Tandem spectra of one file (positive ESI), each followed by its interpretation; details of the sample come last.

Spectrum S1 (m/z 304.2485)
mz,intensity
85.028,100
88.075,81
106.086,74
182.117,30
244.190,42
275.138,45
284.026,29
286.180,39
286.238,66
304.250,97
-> C16H34NO4+; most likely C16H33NO4 as [M+H]+. No structure assigned. Retention time: 6.2 min.

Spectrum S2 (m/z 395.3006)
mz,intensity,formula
71.085,19,C5H11+
89.059,75,C4H9O2+
107.070,9,C4H11O3+
121.100,7,C9H13+
133.085,30,C6H13O3+
337.247,14,
377.245,9,
377.283,10,
383.997,14,
395.298,100,C20H43O7+ (precursor)
-> C20H43O7+; most likely C20H42O7 as [M+H]+. No structure assigned. Likely class: Organooxygen compounds. Confidence 0.75. Retention time: 8.6 min.
Chance of each structure for C20H42O7 [M+H]+: CCCCCCCCOCCOCCOCCOCCOCCOCCO 0.07 | CCCCCCCCC(O)COCCOCCOCCOCCOCCO 0.03 | none of these 0.90

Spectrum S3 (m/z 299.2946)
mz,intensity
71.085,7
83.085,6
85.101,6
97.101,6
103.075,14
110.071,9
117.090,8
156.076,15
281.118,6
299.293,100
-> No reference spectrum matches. No formula scored well. Low-mass fragments fit 117.090 C6H13O2+, 103.075 C5H11O2+, 97.101 C7H13+, 85.101 C6H13+, 83.085 C6H11+, 71.085 C5H11+. Retention time: 0.8 min.

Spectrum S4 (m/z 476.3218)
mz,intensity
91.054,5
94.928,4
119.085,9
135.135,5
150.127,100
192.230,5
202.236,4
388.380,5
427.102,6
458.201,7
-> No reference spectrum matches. Candidate ion formulas, none certain: C24H46NO8+ (score 0.16, explains 34%). Low-mass fragments fit 150.127 C10H16N+, 119.085 C9H11+, 91.054 C7H7+. Retention time: 3.0 min.

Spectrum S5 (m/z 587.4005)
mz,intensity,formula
85.101,32,C6H13+
89.059,100,C4H9O2+
117.054,14,C5H9O3+
133.085,42,C6H13O3+
299.137,20,
348.205,15,
421.232,15,
462.196,18,
464.214,45,
465.226,39,
-> Best ion formula, uncertain: C28H59O12+. Confidence 0.59. Retention time: 7.5 min.

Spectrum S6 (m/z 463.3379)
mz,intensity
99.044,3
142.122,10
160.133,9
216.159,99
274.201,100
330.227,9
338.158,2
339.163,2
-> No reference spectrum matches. Candidate ion formulas, none certain: C23H47N2O7+ (score 0.84, explains 77%). Under C23H47N2O7+: assigned ions: 330.227 C17H32NO5+, 274.201 C14H28NO4+, 216.159 C11H22NO3+, 160.133 C8H18NO2+, 142.122 C8H16NO+. Retention time: 6.0 min.

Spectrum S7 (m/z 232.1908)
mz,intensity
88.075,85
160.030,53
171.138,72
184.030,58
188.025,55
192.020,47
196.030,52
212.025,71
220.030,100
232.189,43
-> C12H26NO3+; most likely C12H25NO3 as [M+H]+. No structure assigned. Retention time: 6.9 min.

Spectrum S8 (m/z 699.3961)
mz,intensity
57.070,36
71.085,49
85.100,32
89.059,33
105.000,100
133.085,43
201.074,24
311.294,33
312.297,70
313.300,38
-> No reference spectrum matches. No formula scored well. Low-mass fragments fit 133.085 C6H13O3+, 89.059 C4H9O2+, 85.100 C6H13+, 71.085 C5H11+, 57.070 C4H9+. Retention time: 11.6 min.

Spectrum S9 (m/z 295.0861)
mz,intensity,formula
81.044,1,
114.066,1,C4H8N3O+
120.080,23,C8H10N+
122.071,11,C6H8N3+
123.079,26,C6H9N3+•
148.060,4,
251.097,1,
277.083,1,
277.118,2,
295.085,100,C12H15N4O3S+ (precursor)
-> Best ion formula, uncertain: C12H15N4O3S+. Confidence 0.72. Retention time: 1.7 min.
Chance of each structure for C12H14N4O3S [M+H]+: Cc1ncc(Cn2c(C)c(CC(=O)O)sc2=O)c(N)n1 (in silico) 0.13 | none of these 0.87

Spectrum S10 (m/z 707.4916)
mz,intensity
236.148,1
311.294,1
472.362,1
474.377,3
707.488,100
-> Ion formula C35H72NaO12+; adduct and structure open. This ion alone may not settle the call. Retention time: 11.6 min.

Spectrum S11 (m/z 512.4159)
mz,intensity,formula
57.070,10,C4H9+
71.085,20,C5H11+
85.101,20,C6H13+
89.059,100,C4H9O2+
107.070,7,C4H11O3+
117.054,19,C5H9O3+
117.091,6,C6H13O2+
133.085,86,C6H13O3+
177.112,23,C8H17O4+
327.200,7,C14H31O8+
-> [M+NH4]+ of C26H54O8; a weak lead is Dodecylheptaglycol, CCCCCCCCCCCCOCCOCCOCCOCCOCCOCCOCCO or something close to it. Likely class: Organooxygen compounds. Confidence 0.68. Retention time: 9.7 min.
Chance of each structure for C26H54O8 [M+NH4]+: Dodecylheptaglycol, CCCCCCCCCCCCOCCOCCOCCOCCOCCOCCOCCO 0.68 | none of these 0.32

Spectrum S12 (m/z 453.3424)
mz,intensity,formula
71.085,29,C5H11+
85.100,24,C6H13+
89.059,100,C4H9O2+
107.070,7,C4H11O3+
133.085,66,C6H13O3+
177.111,11,C8H17O4+
250.101,8,
292.146,11,
407.293,7,
436.315,8,
-> Tentatively CCCCCCCCCOCCOCCOCCOCCOCCOCCOCCO (C23H48O8, [M+H]+). Confidence 0.51. Retention time: 9.1 min.
Chance of each structure for C23H48O8 [M+H]+: CCCCCCCCCOCCOCCOCCOCCOCCOCCOCCO 0.51 | CC(C)CCCCCCOCCOCCOCCOCCOCCOCCOCCO (in silico) 0.03 | none of these 0.46

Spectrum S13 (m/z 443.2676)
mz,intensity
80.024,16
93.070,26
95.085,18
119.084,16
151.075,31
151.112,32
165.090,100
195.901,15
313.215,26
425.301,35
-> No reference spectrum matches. No formula scored well. Low-mass fragments fit 165.090 C10H13O2+, 151.075 C9H11O2+, 95.085 C7H11+, 93.070 C7H9+, 80.024 C3H2N3+. Retention time: 9.0 min.

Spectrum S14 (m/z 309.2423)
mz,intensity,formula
107.085,16,C8H11+
121.101,14,C9H13+
125.096,18,C8H13O+
135.116,14,C10H15+
147.116,15,C11H15+
149.132,14,C11H17+
151.111,41,C10H15O+
161.132,19,C12H17+
259.205,15,C18H27O+ loss of CH6O2
277.215,100,C18H29O2+ loss of CH4O
-> Probably FA 18:3;O methyl ester, C19H32O3, as [M+H]+. Confidence 0.74. Retention time: 10.3 min.

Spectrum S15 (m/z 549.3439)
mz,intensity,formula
299.174,34,C18H23N2O2+
300.182,100,C18H24N2O2+•
424.258,18,C25H34N3O3+
425.266,30,C27H37O4+
549.342,26,C32H45N4O4+ (precursor)
-> Best ion formula, uncertain: C32H45N4O4+. This ion alone may not settle the call. Confidence 0.75. Retention time: 7.7 min.

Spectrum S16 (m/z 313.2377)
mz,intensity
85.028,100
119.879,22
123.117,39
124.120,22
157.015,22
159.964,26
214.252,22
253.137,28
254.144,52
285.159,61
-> Best ion formula, uncertain: C18H33O4+. Retention time: 7.4 min.

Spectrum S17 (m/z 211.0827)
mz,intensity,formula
126.066,1,C5H8N3O+ loss of C3H3NO2
154.060,11,C6H8N3O2+ loss of C2H3NO
193.097,1,
196.058,1,
211.082,100,C8H11N4O3+ (precursor)
-> Tentatively 1,3,7-trimethyluric acid, Cn1c(=O)c2c(nc(O)n2C)n(C)c1=O (C8H10N4O3, [M+H]+). Confidence 0.51. Retention time: 2.4 min.
Chance of each structure for C8H10N4O3 [M+H]+: 1,3,7-trimethyluric acid, Cn1c(=O)c2c(nc(O)n2C)n(C)c1=O 0.51 | 1,7,9-trimethyl-3H-purine-2,6,8-trione, Cn1c(=O)[nH]c2c(c1=O)n(C)c(=O)n2C 0.13 | 1,3,9-trimethyluric acid, Cn1c(=O)c2[nH]c(=O)n(C)c2n(C)c1=O 0.06 | 2-methoxy-1,7-dimethyl-9H-purine-6,8-dione, COc1nc2nc(O)n(C)c2c(=O)n1C (in silico) 0.03 | none of these 0.27

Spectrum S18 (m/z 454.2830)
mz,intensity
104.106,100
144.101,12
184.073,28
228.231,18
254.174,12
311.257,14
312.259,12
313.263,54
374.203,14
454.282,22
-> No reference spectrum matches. No formula scored well. Neutral losses: C2H8NO4P to 313.263. Low-mass fragments fit 144.101 C7H14NO2+, 104.106 C5H14NO+. Retention time: 8.8 min.

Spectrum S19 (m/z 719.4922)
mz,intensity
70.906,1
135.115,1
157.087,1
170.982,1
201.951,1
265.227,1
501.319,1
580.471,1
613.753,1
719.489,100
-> Best ion formula, uncertain: C36H72NaO12+. This ion alone may not settle the call. Retention time: 10.8 min.

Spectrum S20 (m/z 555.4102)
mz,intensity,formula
57.070,6,C4H9+
71.085,19,C5H11+
73.064,6,C4H9O+
85.101,25,C6H13+
87.043,8,C4H7O2+
89.059,100,C4H9O2+
107.069,7,C4H11O3+
117.090,10,C6H13O2+
133.085,60,C6H13O3+
177.111,15,C8H17O4+
-> [M+H]+ of C28H58O10; a weak lead is CCCCCCCCCCOCCOCCOCCOCCOCCOCCOCCOCCOCCO or something close to it. Likely class: Organooxygen compounds. Confidence 0.51. Retention time: 9.4 min.
Chance of each structure for C28H58O10 [M+H]+: CCCCCCCCCCOCCOCCOCCOCCOCCOCCOCCOCCOCCO 0.51 | CC(C)CCCCCCCOCCOCCOCCOCCOCCOCCOCCOCCOCCO 0.06 | none of these 0.43

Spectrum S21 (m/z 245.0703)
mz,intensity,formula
60.044,4,C2H6NO+
70.028,14,C3H4NO+
88.039,24,C3H6NO2+
126.011,100,C4H4N3S+
152.070,3,
227.059,20,C8H11N4O2S+ loss of H2O
227.140,2,
245.070,21,C8H13N4O3S+ (precursor)
-> Tentatively CON=C(C(=O)NCCO)c1csc(N)n1 (C8H12N4O3S, [M+H]+). Confidence 0.52. Retention time: 1.9 min.
Chance of each structure for C8H12N4O3S [M+H]+: CON=C(C(=O)NCCO)c1csc(N)n1 0.52 | none of these 0.48

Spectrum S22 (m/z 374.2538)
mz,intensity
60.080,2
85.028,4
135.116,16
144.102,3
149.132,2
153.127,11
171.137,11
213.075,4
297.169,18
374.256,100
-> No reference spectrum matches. Candidate ion formulas, none certain: C19H36NO6+ (score 0.76, explains 78%). Under C19H36NO6+: main product ions: 297.169 C16H25O5+, 171.137 C10H19O2+, 153.127 C10H17O+, 149.132 C11H17+, 144.102 C7H14NO2+, 135.116 C10H15+, 85.028 C4H5O2+, 60.080 C3H10N+. Retention time: 5.9 min.

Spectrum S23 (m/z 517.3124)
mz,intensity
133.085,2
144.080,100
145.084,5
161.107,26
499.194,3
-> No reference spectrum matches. No formula scored well. Low-mass fragments fit 161.107 C10H13N2+, 144.080 C10H10N+. Retention time: 2.8 min.

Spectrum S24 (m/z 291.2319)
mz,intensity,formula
121.101,19,C9H13+
135.116,24,C10H15+
149.132,26,C11H17+
217.195,15,C16H25+ loss of C3H6O2
231.100,15,
231.137,17,
259.205,19,C18H27O+ loss of CH4O
273.147,15,
273.184,31,
291.230,100,C19H31O2+ (precursor)
-> Ion formula C19H31O2+; adduct and structure open. Confidence 1.00. Retention time: 0.4 min.

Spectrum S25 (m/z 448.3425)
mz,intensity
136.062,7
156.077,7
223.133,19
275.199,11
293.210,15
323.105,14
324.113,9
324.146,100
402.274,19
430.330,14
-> Best ion formula, uncertain: C27H46NO4+. Retention time: 6.9 min.

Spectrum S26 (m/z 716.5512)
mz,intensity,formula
57.070,8,C4H9+
71.085,16,C5H11+
73.065,7,C4H9O+
85.100,16,C6H13+
87.043,10,C4H7O2+
89.059,100,C4H9O2+
107.070,9,C4H11O3+
117.090,13,C6H13O2+
133.085,69,C6H13O3+
177.111,24,C8H17O4+
-> [M+NH4]+ of C36H74O12; a weak lead is CCCCCCCCCCCCCCOCCOCCOCCOCCOCCOCCOCCOCCOCCOCCOCCO or something close to it. Likely class: Organooxygen compounds. Confidence 0.53. Retention time: 12.2 min.
Chance of each structure for C36H74O12 [M+NH4]+: CCCCCCCCCCCCCCOCCOCCOCCOCCOCCOCCOCCOCCOCCOCCOCCO 0.34 | none of these 0.66

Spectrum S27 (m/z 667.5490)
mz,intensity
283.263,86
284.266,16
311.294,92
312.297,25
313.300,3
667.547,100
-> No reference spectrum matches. Candidate ion formulas, none certain: C40H75O7+ (score 0.10, explains 60%). Retention time: 12.7 min.

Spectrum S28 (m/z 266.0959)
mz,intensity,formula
234.069,99,C11H12N3OS+ loss of CH4O
235.072,12,
266.096,100,C12H16N3O2S+ (precursor)
-> Best ion formula, uncertain: C12H16N3O2S+. Confidence 0.89. Retention time: 6.9 min.

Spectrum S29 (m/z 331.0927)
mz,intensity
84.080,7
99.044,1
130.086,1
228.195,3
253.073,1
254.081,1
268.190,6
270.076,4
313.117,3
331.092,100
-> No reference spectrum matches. No formula scored well. Low-mass fragments fit 130.086 C6H12NO2+, 99.044 C5H7O2+, 84.080 C5H10N+. Retention time: 3.8 min.

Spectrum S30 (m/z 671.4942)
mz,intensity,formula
57.070,10,C4H9+
71.085,19,C5H11+
73.064,6,C4H9O+
85.101,18,C6H13+
87.044,11,C4H7O2+
89.059,100,C4H9O2+
107.070,8,C4H11O3+
117.090,11,C6H13O2+
133.085,67,C6H13O3+
177.111,13,C8H17O4+
-> [M+H]+ of C34H70O12; a weak lead is CCCCCCCCCCCCOCCOCCOCCOCCOCCOCCOCCOCCOCCOCCOCCO or something close to it. Confidence 0.52. Retention time: 10.1 min.
Chance of each structure for C34H70O12 [M+H]+: CCCCCCCCCCCCOCCOCCOCCOCCOCCOCCOCCOCCOCCOCCOCCO 0.52 | none of these 0.48

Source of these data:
Source given for the study: environmental samples
Mass spectrometer: LTQ Orbitrap Elite
Material: seawater or river water
Latitude and longitude as deposited: 32.55 N, 117.08 W
Site: Tijuana River
Extract: PPL solid-phase extraction
Method: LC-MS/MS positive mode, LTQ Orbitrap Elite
Setting: river water (Tijuana River)
Title: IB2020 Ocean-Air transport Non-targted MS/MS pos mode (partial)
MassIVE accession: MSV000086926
